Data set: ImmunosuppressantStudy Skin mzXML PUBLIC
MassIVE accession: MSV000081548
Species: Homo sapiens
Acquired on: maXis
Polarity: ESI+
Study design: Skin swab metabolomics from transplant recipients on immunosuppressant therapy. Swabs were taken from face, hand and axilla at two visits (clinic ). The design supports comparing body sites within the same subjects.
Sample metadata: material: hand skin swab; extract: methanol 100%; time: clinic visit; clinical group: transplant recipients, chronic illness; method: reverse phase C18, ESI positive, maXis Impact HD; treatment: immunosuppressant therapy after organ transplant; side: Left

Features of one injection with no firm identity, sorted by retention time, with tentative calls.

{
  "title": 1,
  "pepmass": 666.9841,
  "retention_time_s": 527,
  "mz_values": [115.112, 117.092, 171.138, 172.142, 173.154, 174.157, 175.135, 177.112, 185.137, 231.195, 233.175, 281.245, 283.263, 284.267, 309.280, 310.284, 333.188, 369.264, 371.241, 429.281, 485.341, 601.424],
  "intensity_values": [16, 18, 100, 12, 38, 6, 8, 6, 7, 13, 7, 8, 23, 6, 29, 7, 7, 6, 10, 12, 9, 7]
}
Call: By mass alone: 171.138 C10H19O2+, 117.092 C6H13O2+.

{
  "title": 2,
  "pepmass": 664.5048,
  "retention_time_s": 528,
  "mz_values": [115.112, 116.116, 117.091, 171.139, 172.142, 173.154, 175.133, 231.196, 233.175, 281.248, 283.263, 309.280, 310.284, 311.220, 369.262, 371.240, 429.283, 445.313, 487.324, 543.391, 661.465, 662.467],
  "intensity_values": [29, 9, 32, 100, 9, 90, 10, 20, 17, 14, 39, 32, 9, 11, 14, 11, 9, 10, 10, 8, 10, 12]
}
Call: By mass alone: 171.139 C10H19O2+.

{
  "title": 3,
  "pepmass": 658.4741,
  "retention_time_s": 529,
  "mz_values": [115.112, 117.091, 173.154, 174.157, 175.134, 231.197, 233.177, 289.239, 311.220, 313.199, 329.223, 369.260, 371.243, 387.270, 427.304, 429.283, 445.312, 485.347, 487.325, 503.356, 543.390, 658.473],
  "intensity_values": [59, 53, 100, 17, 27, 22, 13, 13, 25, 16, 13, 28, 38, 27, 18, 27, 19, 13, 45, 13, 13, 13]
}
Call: By mass alone: 173.154 C10H21O2+.

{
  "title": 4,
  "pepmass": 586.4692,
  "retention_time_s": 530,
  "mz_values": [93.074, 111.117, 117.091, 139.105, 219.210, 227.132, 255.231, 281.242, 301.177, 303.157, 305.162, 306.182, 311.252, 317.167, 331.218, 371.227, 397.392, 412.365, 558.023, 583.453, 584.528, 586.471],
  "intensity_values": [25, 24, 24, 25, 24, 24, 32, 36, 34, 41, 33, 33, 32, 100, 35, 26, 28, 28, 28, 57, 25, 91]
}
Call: By mass alone: 117.091 C6H13O2+, 111.117 C8H15+.

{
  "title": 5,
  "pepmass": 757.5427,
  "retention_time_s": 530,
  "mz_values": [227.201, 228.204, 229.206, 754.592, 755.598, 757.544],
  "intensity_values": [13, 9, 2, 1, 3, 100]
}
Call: Tentative composition C40H78NaO11+. This ion alone may not settle the call.

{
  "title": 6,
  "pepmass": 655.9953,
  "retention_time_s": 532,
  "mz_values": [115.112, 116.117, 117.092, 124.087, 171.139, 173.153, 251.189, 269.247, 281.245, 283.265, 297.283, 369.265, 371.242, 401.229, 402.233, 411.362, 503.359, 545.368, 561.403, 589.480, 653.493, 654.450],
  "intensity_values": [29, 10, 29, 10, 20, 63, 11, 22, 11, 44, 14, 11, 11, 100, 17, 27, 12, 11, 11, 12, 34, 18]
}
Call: By mass alone: 171.139 C10H19O2+, 117.092 C6H13O2+, 115.112 C7H15O+.

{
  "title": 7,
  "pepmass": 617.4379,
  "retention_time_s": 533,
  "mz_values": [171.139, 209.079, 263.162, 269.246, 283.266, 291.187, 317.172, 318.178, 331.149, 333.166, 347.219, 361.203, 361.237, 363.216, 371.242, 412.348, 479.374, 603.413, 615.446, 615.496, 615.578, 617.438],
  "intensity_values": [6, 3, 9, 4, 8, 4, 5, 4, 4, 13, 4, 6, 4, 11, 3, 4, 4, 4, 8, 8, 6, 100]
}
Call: Tentative composition C35H62NaO7+. This ion alone may not settle the call.

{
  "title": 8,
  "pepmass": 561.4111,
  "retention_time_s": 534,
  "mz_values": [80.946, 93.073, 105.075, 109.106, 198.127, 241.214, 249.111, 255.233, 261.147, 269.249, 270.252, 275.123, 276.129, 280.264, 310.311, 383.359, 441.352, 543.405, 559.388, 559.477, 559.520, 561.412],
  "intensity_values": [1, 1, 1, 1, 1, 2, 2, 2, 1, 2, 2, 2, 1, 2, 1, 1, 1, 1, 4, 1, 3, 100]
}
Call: Tentative composition C32H58NaO6+. This ion alone may not settle the call.

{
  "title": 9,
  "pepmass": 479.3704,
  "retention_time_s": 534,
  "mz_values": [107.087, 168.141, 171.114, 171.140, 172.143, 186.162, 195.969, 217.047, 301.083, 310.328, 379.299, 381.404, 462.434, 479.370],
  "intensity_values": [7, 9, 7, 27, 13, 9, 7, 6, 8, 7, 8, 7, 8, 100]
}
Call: Tentative composition C27H52NaO5+. This ion alone may not settle the call.

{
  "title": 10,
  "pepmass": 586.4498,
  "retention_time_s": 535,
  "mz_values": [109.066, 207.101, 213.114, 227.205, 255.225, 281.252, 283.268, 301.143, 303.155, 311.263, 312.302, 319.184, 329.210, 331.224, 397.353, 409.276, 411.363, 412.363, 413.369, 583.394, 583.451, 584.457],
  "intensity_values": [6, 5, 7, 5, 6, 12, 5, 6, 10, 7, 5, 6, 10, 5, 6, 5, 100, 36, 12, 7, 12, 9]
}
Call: Tentative composition C36H60NO5+. This scan alone may not settle the call.

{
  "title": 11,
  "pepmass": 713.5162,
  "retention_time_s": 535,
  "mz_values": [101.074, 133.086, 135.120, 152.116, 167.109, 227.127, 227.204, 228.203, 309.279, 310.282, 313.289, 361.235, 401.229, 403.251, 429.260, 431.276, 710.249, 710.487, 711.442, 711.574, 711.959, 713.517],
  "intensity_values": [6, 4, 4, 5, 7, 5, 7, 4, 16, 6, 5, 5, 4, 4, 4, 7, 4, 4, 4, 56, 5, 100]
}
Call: Tentative composition C38H74NaO10+. This ion alone may not settle the call.

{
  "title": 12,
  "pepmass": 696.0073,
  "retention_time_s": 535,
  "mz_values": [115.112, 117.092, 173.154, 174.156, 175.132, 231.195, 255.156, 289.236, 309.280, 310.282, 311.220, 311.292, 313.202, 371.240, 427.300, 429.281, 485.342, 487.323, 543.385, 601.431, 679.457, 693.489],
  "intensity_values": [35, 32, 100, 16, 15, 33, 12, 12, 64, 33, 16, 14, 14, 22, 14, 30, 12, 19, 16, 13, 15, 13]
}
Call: By mass alone: 117.092 C6H13O2+, 115.112 C7H15O+.

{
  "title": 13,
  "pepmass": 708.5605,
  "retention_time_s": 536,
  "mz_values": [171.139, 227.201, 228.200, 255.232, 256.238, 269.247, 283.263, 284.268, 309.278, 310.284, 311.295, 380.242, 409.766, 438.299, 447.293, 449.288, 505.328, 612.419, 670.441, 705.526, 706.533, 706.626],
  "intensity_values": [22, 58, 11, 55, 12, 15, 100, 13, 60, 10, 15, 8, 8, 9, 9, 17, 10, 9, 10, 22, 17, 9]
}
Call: Assigned ions: 309.278 C20H37O2+, 283.263 C18H35O2+. Tentative composition C38H78NO10+.

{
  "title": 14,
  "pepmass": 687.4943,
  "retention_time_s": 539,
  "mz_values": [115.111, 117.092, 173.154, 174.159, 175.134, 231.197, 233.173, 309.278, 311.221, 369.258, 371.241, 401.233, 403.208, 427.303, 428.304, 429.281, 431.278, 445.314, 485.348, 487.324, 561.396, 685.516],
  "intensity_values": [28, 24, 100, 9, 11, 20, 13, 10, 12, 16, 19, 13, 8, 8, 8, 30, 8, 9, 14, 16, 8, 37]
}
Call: By mass alone: 173.154 C10H21O2+, 117.092 C6H13O2+.

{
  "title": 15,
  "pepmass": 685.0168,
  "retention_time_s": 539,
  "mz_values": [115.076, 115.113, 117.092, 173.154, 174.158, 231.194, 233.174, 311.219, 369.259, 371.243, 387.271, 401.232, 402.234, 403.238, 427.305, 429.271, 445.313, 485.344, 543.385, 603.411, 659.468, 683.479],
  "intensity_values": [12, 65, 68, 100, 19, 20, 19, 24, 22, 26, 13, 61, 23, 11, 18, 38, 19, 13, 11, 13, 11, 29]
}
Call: By mass alone: 117.092 C6H13O2+, 115.076 C6H11O2+.

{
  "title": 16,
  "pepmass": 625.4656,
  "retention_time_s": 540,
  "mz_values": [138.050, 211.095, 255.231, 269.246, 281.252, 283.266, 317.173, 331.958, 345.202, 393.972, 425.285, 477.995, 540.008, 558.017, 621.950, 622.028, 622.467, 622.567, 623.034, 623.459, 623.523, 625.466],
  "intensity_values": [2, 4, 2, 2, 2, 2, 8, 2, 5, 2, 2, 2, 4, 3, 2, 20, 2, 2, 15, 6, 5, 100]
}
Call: Tentative composition C34H66NaO8+. This ion alone may not settle the call.

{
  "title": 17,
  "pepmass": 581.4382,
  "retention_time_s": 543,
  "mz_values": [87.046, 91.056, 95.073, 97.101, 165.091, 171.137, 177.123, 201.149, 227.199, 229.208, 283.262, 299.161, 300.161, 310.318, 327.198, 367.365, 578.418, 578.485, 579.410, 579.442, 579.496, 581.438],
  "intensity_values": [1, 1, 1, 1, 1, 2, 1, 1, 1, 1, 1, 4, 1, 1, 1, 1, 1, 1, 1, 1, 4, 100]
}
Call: Tentative composition C32H62NaO7+. This ion alone may not settle the call.

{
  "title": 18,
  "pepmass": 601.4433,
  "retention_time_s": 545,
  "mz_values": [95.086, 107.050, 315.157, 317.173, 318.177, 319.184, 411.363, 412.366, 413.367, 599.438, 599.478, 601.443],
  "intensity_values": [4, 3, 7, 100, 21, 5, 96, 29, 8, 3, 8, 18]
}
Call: Tentative composition C37H61O6+. This scan alone may not settle the call.

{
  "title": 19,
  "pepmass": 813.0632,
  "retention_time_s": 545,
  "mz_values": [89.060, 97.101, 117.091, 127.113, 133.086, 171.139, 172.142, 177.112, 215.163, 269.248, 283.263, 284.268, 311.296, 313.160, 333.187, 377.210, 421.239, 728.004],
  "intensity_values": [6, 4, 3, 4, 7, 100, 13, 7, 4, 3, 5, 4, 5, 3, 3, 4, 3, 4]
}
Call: By mass alone: 171.139 C10H19O2+, 89.060 C4H9O2+.

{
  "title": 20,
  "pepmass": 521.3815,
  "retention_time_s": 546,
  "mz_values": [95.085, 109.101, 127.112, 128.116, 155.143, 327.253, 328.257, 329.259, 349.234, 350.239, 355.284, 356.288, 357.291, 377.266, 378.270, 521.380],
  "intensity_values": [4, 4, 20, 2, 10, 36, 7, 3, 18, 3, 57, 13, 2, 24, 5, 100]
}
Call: Main product ions: 377.266 C21H38NaO4+, 355.284 C21H39O4+, 127.112 C8H15O+. Tentative composition C29H54NaO6+.

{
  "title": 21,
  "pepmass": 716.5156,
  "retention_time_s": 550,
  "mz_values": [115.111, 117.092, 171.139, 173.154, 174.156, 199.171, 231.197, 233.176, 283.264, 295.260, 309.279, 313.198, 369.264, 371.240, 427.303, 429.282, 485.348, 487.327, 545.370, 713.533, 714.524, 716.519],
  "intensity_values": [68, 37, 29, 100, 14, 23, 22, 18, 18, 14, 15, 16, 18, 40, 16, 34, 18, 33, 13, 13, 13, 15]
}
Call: By mass alone: 171.139 C10H19O2+, 117.092 C6H13O2+.

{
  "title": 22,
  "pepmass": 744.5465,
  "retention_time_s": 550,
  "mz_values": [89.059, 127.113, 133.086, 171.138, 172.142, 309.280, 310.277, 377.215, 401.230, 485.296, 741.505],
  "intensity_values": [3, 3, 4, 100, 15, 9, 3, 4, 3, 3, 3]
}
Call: Fragments: 309.280 C20H37O2+, 171.138 C10H19O2+, 133.086 C6H13O3+. Tentatively CCCCCCCOCCOCCOCCOCCOCCOCCOCCOCCOCCOCCOCCOC(=O)CCCCCCC or a related isomer (C37H74O13, [M+NH4]+). Class: Fatty Acyls.
Chance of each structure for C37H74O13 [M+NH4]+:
  CCCCCCCOCCOCCOCCOCCOCCOCCOCCOCCOCCOCCOCCOC(=O)CCCCCCC (28%)
  CCCCCCCOCCOCCOCCOCCOCCOCCOCCOCCOCCOCCOCCOC(=O)C(CC)CCCC (8%)
  something else (64%)
